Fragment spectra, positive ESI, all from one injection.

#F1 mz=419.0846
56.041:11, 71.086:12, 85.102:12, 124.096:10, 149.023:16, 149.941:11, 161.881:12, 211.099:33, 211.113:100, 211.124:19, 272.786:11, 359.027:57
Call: By mass alone: 149.023 C8H5O3+, 85.102 C6H13+. Possible markers: 149.023 (phthalate). It comes off at 450 s. Energy setting: 30.

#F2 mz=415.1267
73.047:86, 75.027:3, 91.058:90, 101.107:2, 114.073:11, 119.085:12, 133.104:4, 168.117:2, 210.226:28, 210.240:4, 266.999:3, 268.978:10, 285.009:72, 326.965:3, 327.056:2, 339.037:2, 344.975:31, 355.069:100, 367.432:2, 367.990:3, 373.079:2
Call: Reads as siloxane background ion. (p = 0.95). It comes off at 451 s. Energy setting: 30.

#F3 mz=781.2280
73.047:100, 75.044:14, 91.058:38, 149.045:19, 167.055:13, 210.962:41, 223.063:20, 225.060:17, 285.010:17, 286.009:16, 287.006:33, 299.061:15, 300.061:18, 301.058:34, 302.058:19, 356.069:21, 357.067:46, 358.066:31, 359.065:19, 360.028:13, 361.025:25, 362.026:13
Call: By mass alone: 149.045 C5H9O5+, 75.044 C3H7O2+. The spectrum may be mixed. It comes off at 451 s. Energy setting: 30.

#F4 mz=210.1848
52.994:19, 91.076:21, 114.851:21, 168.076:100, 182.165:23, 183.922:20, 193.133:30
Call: Ion formula C13H24NO+; adduct and structure open. Another ion of the same compound would help confirm this. Some main peaks are unassigned, so the spectrum may be mixed. The spectrum may be mixed. It comes off at 452 s. Energy setting: 30.

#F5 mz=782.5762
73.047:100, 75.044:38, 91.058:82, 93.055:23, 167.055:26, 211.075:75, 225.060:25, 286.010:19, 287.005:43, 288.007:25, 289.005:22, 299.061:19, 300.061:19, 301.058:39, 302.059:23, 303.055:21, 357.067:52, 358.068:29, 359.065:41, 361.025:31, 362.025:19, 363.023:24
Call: By mass alone: 93.055 C3H9O3+, 75.044 C3H7O2+. The spectrum may be mixed. It comes off at 453 s. Energy setting: 30.

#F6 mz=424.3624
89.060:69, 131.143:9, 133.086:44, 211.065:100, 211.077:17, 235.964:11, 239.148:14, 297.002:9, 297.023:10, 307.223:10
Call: Best ion formula, uncertain: C22H50NO6+. A better scan would help confirm this. It comes off at 453 s. Energy setting: 30.

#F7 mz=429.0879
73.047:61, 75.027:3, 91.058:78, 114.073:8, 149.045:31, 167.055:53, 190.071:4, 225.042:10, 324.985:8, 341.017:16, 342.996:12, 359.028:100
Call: Reads as siloxane background ion. (p = 0.95). It comes off at 454 s. Energy setting: 30.

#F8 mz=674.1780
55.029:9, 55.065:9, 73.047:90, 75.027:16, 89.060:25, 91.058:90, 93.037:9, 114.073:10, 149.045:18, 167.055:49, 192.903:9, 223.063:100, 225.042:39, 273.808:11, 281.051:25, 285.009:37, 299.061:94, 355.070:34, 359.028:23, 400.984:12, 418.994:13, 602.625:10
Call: By mass alone: 149.045 C5H9O5+, 89.060 C4H9O2+, 55.029 C2H3N2+. Possible markers: 89.060 (polyethylene glycol unit). It comes off at 454 s. Energy setting: 30.

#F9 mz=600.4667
80.075:6, 89.060:96 C4H9O2+, 100.979:6, 133.086:59 C6H13O3+, 155.984:6, 210.098:10 C7H16NO6+, 210.118:100, 210.132:21, 359.089:7, 382.882:7
Call: Ion formula C30H66NO10+; adduct and structure open. Likely class: Organooxygen compounds. (p = 0.99). It comes off at 454 s. Energy setting: 30.

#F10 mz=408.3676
69.974:15, 89.060:100, 133.086:54, 191.094:16, 195.123:72 C8H19O5+, 207.864:14, 268.807:15, 334.292:18, 344.214:19, 389.655:14
Call: Ion C22H50NO5+, likely [M+NH4]+ of C22H46O5; structure open. (p = 0.80). It comes off at 454 s. Energy setting: 30.
Chance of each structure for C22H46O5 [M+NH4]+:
- 15% 2-[2-[2-(2-tetradecoxyethoxy)ethoxy]ethoxy]ethanol, CCCCCCCCCCCCCCOCCOCCOCCOCCO
- 3% CCCCCCCCCCCCC(C)OCCOCCOCCOCCO (in silico)
- 82% something else

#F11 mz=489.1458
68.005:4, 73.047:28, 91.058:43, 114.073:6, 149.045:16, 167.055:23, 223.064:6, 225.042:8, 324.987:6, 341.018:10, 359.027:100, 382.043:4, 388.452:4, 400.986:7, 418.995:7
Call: Reads as siloxane background ion. (p = 0.95). It comes off at 455 s. Energy setting: 30.

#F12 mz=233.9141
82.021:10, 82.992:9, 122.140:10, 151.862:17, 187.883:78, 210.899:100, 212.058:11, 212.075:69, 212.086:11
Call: Reads as inorganic or metal-containing ion. (p = 0.80). It comes off at 456 s. Energy setting: 30.

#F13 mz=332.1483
52.959:9, 139.182:8, 149.059:100 C9H9O2+ loss of C9H13NO3, 193.008:8, 212.047:9, 212.058:56, 240.269:9, 241.904:7
Call: Best ion formula, uncertain: C18H22NO5+. A better scan would help confirm this. (p = 0.88). It comes off at 456 s. Energy setting: 30.

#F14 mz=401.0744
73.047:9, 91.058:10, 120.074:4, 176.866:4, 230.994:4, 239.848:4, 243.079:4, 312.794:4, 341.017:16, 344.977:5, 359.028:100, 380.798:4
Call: Reads as siloxane background ion. (p = 0.95). It comes off at 456 s. Energy setting: 30.

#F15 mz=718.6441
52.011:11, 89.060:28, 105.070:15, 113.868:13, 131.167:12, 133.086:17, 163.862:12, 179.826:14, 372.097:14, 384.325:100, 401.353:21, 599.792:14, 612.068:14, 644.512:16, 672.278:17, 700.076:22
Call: By mass alone: 133.086 C6H13O3+, 105.070 C8H9+, 89.060 C4H9O2+. Possible markers: 133.086 (polyethylene glycol unit), 89.060 (polyethylene glycol unit). It comes off at 457 s. Energy setting: 30.

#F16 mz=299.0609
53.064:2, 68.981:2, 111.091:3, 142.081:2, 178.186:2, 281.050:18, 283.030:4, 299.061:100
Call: Mass differences fit H2O to 281.050. It comes off at 457 s. Energy setting: 30.

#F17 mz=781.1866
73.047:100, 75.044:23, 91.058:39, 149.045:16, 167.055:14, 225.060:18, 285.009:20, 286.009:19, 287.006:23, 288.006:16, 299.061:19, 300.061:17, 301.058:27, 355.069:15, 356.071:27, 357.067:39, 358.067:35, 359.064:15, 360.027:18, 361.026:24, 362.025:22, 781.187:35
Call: By mass alone: 149.045 C5H9O5+, 75.044 C3H7O2+. It comes off at 457 s. Energy setting: 30.

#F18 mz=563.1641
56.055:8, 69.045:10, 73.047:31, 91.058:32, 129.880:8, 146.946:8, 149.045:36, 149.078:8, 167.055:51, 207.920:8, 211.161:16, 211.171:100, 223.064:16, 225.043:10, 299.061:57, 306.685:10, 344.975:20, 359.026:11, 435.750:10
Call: By mass alone: 149.045 C5H9O5+, 69.045 C3H5N2+. It comes off at 458 s. Energy setting: 30.

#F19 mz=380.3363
60.923:30, 67.002:28 H3O4+, 89.060:100, 133.086:79, 149.171:34, 186.913:28, 215.799:29, 235.908:26, 261.738:28
Call: Tentatively 3,6,9,12-Tetraoxatetracosan-1-ol, CCCCCCCCCCCCOCCOCCOCCOCCO or a related isomer (C20H42O5, [M+NH4]+). (p = 0.64). It comes off at 458 s. Energy setting: 30.
Chance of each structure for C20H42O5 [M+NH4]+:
- 64% 3,6,9,12-Tetraoxatetracosan-1-ol, CCCCCCCCCCCCOCCOCCOCCOCCO
- 36% something else

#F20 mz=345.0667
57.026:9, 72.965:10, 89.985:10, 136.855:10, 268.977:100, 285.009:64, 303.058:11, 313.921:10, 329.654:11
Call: Reads as inorganic or metal-containing ion. (p = 0.65). It comes off at 458 s. Energy setting: 30.

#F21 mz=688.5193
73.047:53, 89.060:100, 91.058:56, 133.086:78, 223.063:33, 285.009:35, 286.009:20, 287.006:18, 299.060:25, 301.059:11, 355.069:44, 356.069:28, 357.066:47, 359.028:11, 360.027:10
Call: Best ion formula, uncertain: C34H74NO12+. This spectrum alone may not be enough to confirm it. The spectrum may be mixed. It comes off at 459 s. Energy setting: 30.

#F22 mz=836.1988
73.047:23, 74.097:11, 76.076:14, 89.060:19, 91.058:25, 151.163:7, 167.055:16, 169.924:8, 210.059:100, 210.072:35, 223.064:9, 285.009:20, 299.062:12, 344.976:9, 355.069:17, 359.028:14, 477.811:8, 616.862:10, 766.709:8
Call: By mass alone: 89.060 C4H9O2+, 76.076 C3H10NO+, 74.097 C4H12N+. Possible markers: 89.060 (polyethylene glycol unit). It comes off at 459 s. Energy setting: 30.

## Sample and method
Acquired on: Thermo Q Exactive HF-X Orbitrap
Preparation in this study: Plasma fractionated by FPLC (Superose 6); lipids extracted with MTBE/methanol/water with SPLASH internal standard; reversed-phase C30 LC-MS, Q Exactive HF-X, polarity switching, 200-1400 m/z.
Run type: pooled QC
Method: reversed phase C30, polarity switching
Sample: sample source: Plasma VLDL Fraction; chromatography: Reversed phase; Thermo Accucore C30 (150 x 2.1 mm, 2.6 µm); sec fraction: QC Pool
Project: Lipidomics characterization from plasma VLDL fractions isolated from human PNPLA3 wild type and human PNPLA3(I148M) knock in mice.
